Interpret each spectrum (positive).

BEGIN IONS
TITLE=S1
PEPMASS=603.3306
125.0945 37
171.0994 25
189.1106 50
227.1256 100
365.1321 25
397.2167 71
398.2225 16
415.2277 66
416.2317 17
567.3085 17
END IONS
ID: Tentative composition C30H51O12+. Another ion of the same compound would help confirm this. Much of the strong signal is not assigned to this ion. RT = 349 s

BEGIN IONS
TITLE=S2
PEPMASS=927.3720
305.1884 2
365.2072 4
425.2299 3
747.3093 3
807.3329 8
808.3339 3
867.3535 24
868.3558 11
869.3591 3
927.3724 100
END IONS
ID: Neutral losses: C2H4O2 to 867.3535, C6H12O6 to 747.3093. Formula: undetermined. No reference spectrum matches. RT = 350 s

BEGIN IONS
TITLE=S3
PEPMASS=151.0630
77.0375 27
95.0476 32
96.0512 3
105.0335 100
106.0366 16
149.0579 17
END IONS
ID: C6H7N4O+; most likely C6H6N4O as [M+H]+. No structure assigned. This scan alone may not settle the call. Confidence 0.82. RT = 362 s

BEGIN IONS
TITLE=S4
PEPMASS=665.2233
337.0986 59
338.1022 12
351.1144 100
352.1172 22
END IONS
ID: Candidate ion formulas, none certain: C35H37O13+ 0.23. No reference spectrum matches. RT = 381 s

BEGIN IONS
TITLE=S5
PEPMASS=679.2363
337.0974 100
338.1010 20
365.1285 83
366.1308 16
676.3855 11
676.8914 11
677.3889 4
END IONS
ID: Candidate ion formulas, none certain: C36H39O13+ 0.26. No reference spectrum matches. RT = 399 s

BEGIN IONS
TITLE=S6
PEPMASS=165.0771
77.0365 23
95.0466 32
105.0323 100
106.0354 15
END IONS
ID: Candidate ion formulas, none certain: C7H9N4O+ 0.12. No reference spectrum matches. RT = 407 s

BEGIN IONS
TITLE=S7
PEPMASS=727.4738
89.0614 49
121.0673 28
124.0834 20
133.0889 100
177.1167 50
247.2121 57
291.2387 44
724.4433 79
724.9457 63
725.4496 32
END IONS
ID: Small ions: 89.0614 C4H9O2+. Formula: undetermined. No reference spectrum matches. RT = 417 s

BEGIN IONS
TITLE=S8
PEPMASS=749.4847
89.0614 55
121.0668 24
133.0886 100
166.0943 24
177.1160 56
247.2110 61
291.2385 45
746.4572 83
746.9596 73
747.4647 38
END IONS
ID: Small ions: 89.0614 C4H9O2+. Formula: undetermined. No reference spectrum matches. RT = 418 s

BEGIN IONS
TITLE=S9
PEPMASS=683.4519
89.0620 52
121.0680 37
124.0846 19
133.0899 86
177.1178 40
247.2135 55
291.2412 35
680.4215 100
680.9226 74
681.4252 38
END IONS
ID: Formula: undetermined. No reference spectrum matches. RT = 419 s

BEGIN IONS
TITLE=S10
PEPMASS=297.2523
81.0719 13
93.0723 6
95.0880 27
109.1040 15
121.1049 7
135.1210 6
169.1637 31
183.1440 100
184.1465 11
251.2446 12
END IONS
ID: Neutral losses: CH2O2 to 251.2446. Small ions: 81.0719 C6H9+. Formula: undetermined. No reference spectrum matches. RT = 425 s

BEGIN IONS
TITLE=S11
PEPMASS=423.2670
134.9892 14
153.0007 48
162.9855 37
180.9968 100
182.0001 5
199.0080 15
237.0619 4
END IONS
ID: Candidate ion formulas, none certain: C23H39N2O3S+ 0.15. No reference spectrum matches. RT = 450 s

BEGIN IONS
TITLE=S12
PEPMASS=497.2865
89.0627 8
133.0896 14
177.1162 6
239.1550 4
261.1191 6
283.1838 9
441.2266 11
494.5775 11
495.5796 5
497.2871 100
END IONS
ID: Neutral losses: C4H8 to 441.2266. Formula: undetermined. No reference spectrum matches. RT = 465 s

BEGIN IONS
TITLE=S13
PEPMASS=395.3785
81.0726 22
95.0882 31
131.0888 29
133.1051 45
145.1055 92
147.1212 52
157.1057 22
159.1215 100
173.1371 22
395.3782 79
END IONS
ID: Formula: undetermined. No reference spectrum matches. RT = 468 s

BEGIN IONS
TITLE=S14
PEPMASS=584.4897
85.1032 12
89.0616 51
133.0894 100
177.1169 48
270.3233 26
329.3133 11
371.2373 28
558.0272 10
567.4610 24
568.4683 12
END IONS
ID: Neutral losses: NH3 to 567.4610. Small ions: 89.0616 C4H9O2+, 85.1032 C6H13+. Formula: undetermined. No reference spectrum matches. RT = 472 s

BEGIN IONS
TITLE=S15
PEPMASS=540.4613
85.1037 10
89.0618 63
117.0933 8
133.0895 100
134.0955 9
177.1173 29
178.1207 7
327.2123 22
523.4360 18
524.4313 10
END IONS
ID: Tentative composition C32H62NO5+. This scan alone may not settle the call. Much of the strong signal is not assigned to this ion. RT = 472 s

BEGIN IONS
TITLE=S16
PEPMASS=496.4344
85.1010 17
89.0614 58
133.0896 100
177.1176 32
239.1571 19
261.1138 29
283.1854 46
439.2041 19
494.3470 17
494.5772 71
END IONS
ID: Small ions: 89.0614 C4H9O2+, 85.1010 C6H13+. Formula: undetermined. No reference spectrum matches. RT = 475 s

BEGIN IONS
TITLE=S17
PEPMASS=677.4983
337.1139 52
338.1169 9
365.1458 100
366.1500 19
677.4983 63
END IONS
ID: Tentative composition C38H70NaO8+. Another ion of the same compound would help confirm this. Much of the strong signal is not assigned to this ion. RT = 477 s

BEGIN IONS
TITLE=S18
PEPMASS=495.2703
89.0606 5
133.0910 6
327.0753 10 C18H16O4P+
383.1427 37 C22H24O4P+
384.1454 5
439.2090 63 C26H32O4P+ (C4H8 lost)
440.2083 21
441.2218 4 C26H34O4P+ (C4H6 lost)
493.3402 4
495.2695 100 precursor
END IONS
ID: [M+H]+ of C30H39O4P; best candidate, uncertain: tris(4-tert-butylphenyl) phosphate, CC(C)(C)c1ccc(OP(=O)(Oc2ccc(C(C)(C)C)cc2)Oc2ccc(C(C)(C)C)cc2)cc1. Confidence 0.63. RT = 479 s.
Ranked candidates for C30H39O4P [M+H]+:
- tris(4-tert-butylphenyl) phosphate, CC(C)(C)c1ccc(OP(=O)(Oc2ccc(C(C)(C)C)cc2)Oc2ccc(C(C)(C)C)cc2)cc1, p=0.63
- Tris(tert-butylphenyl) phosphate, CC(C)(C)c1ccccc1OP(=O)(Oc1ccccc1C(C)(C)C)Oc1ccccc1C(C)(C)C, p=0.04
- tris(3-tert-butylphenyl) phosphate, CC(C)(C)c1cccc(OP(=O)(Oc2cccc(C(C)(C)C)c2)Oc2cccc(C(C)(C)C)c2)c1, p=0.03
- not listed, p=0.30

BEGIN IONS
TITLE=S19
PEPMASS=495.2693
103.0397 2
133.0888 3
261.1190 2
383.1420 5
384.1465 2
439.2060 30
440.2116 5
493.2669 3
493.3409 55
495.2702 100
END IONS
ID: Tentative composition C30H40O4P+. This scan alone may not settle the call. RT = 484 s

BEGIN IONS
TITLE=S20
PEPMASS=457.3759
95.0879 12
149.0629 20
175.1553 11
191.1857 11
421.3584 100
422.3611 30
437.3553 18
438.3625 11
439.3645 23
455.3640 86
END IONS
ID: Neutral losses: H2O to 439.3645, 2 H2O to 421.3584. Candidate ion formulas, none certain: C24H49N4O4+ 0.25. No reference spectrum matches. RT = 486 s

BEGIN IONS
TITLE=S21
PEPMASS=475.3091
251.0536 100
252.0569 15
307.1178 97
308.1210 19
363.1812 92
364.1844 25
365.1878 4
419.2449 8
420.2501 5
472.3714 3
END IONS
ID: Candidate ion formulas, none certain: C28H43O6+ 0.14. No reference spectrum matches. RT = 491 s

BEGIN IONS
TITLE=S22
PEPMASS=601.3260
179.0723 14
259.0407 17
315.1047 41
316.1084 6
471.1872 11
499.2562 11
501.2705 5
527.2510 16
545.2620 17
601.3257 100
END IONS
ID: Neutral losses: C4H8 to 545.2620. Candidate ion formulas, none certain: C30H49O12+ 0.11. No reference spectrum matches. RT = 494 s

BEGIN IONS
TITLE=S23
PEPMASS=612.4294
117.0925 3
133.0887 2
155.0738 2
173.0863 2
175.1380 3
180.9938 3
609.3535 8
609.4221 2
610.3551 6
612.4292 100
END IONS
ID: Formula: undetermined. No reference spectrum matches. RT = 501 s

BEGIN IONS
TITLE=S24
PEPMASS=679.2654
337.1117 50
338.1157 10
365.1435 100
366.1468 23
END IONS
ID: Candidate ion formulas, none certain: C33H43O15+ 0.12. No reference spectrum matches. RT = 514 s

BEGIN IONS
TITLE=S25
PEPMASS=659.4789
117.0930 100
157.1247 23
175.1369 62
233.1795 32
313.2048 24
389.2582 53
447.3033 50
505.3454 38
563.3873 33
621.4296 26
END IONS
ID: Small ions: 117.0930 C6H13O2+. Formula: undetermined. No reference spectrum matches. RT = 529 s

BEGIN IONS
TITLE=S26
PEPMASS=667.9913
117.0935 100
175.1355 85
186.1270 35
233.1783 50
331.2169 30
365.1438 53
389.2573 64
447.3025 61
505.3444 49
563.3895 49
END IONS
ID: Formula: undetermined. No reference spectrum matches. RT = 529 s

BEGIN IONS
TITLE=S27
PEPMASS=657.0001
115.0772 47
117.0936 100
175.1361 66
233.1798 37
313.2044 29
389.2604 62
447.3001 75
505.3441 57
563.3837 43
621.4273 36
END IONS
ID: Small ions: 115.0772 C6H11O2+. Formula: undetermined. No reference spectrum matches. RT = 532 s

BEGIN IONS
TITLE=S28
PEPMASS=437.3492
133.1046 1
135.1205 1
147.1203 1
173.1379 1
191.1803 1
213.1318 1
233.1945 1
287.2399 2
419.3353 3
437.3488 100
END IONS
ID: Neutral losses: H2O to 419.3353. Formula: undetermined. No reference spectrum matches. RT = 535 s

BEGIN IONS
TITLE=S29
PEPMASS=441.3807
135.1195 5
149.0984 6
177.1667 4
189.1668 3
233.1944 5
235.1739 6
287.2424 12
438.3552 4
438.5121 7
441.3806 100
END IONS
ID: Formula: undetermined. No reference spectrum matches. RT = 536 s

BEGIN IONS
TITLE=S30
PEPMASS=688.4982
117.0929 100 C6H13O2+
175.1353 61
233.1796 34
313.2057 32
389.2567 60 C20H37O7+
447.3019 66
505.3438 65 C26H49O9+
563.3868 41 C29H55O10+
621.4308 36 C36H61O8+ (CH9NO2 lost)
679.4718 36
END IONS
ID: Tentative composition C37H70NO10+. Another ion of the same compound would help confirm this. Confidence 0.82. RT = 541 s

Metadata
Organism: Homo sapiens
Mass spectrometer: maXis
Preparation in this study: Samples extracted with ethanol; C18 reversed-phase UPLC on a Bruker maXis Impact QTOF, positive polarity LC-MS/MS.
Method: C18 RP-UPLC maXis Impact positive mode
Material: oral cavity swab
Clinical group: healthy late preterm infant
